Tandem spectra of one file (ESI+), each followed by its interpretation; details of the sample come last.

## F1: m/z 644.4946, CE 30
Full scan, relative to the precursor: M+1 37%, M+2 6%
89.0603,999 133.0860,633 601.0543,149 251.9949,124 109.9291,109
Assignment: Ion C32H70NO11+, likely [M+NH4]+ of C32H66O11; structure open. Observed at 336 s.
Chance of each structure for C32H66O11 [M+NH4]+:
20% CCCCCCCCCCCCOCCOCCOCCOCCOCCOCCOCCOCCOCCOCCO
80% something else
Peak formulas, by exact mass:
89.0603 C4H9O2+
133.0860 C6H13O3+

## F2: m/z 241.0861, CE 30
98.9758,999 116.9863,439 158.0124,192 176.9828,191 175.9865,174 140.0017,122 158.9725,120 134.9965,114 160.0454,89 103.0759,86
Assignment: Low-mass fragments fit 103.0759 C5H11O2+. The spectrum may be mixed. Observed at 336 s.

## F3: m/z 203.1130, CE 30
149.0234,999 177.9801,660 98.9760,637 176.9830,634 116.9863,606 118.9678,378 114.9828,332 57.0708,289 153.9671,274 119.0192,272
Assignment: Unassigned. The spectrum may be mixed. Observed at 336 s.

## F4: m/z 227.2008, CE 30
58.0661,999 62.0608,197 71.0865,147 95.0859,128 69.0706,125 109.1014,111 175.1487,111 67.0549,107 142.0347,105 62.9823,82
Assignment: Best ion formula, uncertain: C14H27O2+. Much of the strong signal is not assigned to this ion. The spectrum may be mixed. Observed at 336 s.

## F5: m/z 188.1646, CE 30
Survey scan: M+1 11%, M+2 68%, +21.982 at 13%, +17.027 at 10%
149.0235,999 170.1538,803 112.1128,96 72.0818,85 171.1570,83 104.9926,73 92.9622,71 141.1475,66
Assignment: The ion is C10H22NO2+. Observed at 336 s.

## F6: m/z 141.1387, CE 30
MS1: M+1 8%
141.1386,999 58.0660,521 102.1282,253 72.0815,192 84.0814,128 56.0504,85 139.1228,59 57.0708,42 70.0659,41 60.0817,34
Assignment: Ion C8H17N2+, likely [M+H]+ of C8H16N2; structure open. Observed at 337 s.
Peak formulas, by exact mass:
56.0504 C3H6N+ loss of C5H11N
57.0708 C4H9+ loss of C4H8N2
58.0660 C3H8N+ loss of C5H9N
60.0817 C3H10N+ loss of C5H7N
70.0659 C4H8N+ loss of C4H9N
72.0815 C4H10N+ loss of C4H7N
84.0814 C5H10N+ loss of C3H7N
102.1282 C6H16N+ loss of C2HN
141.1386 C8H17N2+ precursor

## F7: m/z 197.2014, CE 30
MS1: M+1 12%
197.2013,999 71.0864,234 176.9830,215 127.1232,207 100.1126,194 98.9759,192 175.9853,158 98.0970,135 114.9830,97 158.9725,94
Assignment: Best ion formula, uncertain: C12H25N2+. The call may need more than this one scan. Observed at 337 s.

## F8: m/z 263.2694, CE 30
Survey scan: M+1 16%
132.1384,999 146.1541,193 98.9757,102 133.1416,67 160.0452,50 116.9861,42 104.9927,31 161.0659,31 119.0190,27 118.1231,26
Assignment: Ion C14H35N2O2+, likely [2M+H]+ of C7H17NO; structure open. Class: Organonitrogen compounds. This ion alone may not settle the call. Observed at 338 s.
Peak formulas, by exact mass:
132.1384 C7H18NO+
146.1541 C8H20NO+

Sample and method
Organism or sample type: Homo sapiens
Instrument: Thermo Q Exactive Orbitrap
Sample metadata: material: cultured cells; strain: K562; genotype: IFITM3 overexpression; chromatography: Reversed phase; ACQUITY UPLC HSS T3 (150 x 2.1mm,1.8um); group: K562 Oe-IFITM3
Dataset: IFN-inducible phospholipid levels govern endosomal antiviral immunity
